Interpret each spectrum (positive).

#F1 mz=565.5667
281.295 (318, C18H37N2+), 282.279 (999, C18H36NO+), 299.304 (214, C18H39N2O+), 309.327 (322, C20H41N2+), 310.310 (864, C20H40NO+), 327.336 (172, C20H43N2O+), 565.565 (150, C36H73N2O2+ precursor)
Identity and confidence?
Likely N-[2-(hexadecanoylamino)ethyl]octadecanamide, CCCCCCCCCCCCCCCCCC(=O)NCCNC(=O)CCCCCCCCCCCCCCC or a close isomer (C36H72N2O2, [M+H]+). Eluted at 6.0 min.
Chance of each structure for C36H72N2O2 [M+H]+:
  73% N-[2-(hexadecanoylamino)ethyl]octadecanamide, CCCCCCCCCCCCCCCCCC(=O)NCCNC(=O)CCCCCCCCCCCCCCC
  27% none of these

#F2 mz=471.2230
86.097 (46, C5H12N+), 174.832 (20), 188.067 (30, C6H10N3O4+), 211.105 (155, C8H16N2NaO3+), 229.155 (78, C11H21N2O3+), 312.168 (75, C16H23N3NaO2+ (C6H9NO4 lost)), 358.175 (270), 471.222 (999, C22H32N4NaO6+ precursor)
Best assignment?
C22H32N4NaO6+; most likely C22H32N4O6 as [M+Na]+. No structure assigned. This ion alone may not settle the call. Eluted at 2.3 min.

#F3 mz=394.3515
80.948 (295), 82.945 (88), 85.101 (76, C6H13+), 89.060 (999), 99.915 (39), 127.958 (41), 133.086 (562), 183.798 (46), 195.123 (479, C8H19O5+ (C13H29N lost)), 377.327 (403, C21H45O5+ (NH3 lost))
Best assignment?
C21H48NO5+; most likely C21H44O5 as [M+NH4]+. No structure assigned. This scan alone may not settle the call. Eluted at 5.6 min.
Chance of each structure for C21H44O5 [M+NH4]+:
  12% 2-[2-[2-(2-tridecoxyethoxy)ethoxy]ethoxy]ethanol, CCCCCCCCCCCCCOCCOCCOCCOCCO
  6% 2-[2-[2-(2-tridecan-7-yloxyethoxy)ethoxy]ethoxy]ethanol, CCCCCCC(CCCCCC)OCCOCCOCCOCCO
  4% CCCCCCCCCCCC(C)OCCOCCOCCOCCO (in silico)
  78% none of these

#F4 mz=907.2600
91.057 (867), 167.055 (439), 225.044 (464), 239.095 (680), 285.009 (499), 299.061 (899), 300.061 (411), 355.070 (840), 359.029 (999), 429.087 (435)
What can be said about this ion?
Reads as siloxane background ion. Eluted at 6.2 min.

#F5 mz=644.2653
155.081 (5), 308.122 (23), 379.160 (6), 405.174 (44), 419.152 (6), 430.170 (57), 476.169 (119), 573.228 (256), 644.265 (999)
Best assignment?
C27H39N7NaO10+; most likely C27H39N7O10 as [M+Na]+. No structure assigned. Likely class: Polypeptides. This ion alone may not settle the call. Eluted at 1.5 min.

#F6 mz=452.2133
284.123 (26), 351.165 (42), 353.144 (15), 365.180 (163, C15H26N4NaO5+ (C3H5NO2 lost)), 381.174 (248, C15H26N4NaO6+ (C3H5NO lost)), 390.215 (22), 395.192 (16), 422.204 (49), 434.206 (21), 452.214 (999, C18H31N5NaO7+ precursor)
Identity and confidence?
Tentative composition C18H31N5NaO7+. This ion alone may not settle the call. Eluted at 0.8 min.

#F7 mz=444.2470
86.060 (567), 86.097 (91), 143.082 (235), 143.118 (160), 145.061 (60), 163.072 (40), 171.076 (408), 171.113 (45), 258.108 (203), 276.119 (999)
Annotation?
Small ions: 171.076 C7H11N2O3+, 145.061 C5H9N2O3+, 143.082 C6H11N2O2+, 86.097 C5H12N+, 86.060 C4H8NO+. Eluted at 0.7 min.

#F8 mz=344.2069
85.028 (68, C4H5O2+), 107.085 (206, C8H11+), 111.044 (81, C6H7O2+), 119.085 (65, C9H11+), 119.914 (43), 129.055 (357, C6H9O3+), 135.080 (999, C9H11O+), 147.065 (226, C6H11O4+ (C11H19NO2 lost)), 165.076 (476, C6H13O5+ (C11H17NO lost)), 228.210 (43)
Identity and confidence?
Tentative composition C17H30NO6+. Eluted at 2.6 min.

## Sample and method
Organism: Pseudomonas sp. 1606
Acquired on: Q Exactive
Preparation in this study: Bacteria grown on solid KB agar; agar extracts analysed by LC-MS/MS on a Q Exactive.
Sample metadata: time: 24 h
Project: Pseud Bac interaction
